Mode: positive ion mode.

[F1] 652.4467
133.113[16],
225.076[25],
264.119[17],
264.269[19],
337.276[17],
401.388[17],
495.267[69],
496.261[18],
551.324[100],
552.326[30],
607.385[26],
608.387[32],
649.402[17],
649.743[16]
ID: Formula: undetermined. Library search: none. tR 12.3 min.

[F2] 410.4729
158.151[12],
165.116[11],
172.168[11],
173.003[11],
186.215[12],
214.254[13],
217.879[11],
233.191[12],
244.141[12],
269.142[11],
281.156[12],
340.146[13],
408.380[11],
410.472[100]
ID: Tentative composition C28H60N+. Some main peaks are unassigned, so the spectrum may be mixed. tR 12.8 min.

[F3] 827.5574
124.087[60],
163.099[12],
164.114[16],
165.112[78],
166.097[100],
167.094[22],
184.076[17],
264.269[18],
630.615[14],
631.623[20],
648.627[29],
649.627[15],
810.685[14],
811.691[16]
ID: Low-mass fragments fit 166.097 C8H12N3O+, 124.087 C6H10N3+. Formula: undetermined. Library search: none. tR 12.1 min.

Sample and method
Species named by the depositors: Homo sapiens
Mass spectrometer: maXis
Food sample: FF6
Material: fermented food
Study: CF Sputum vs. Food
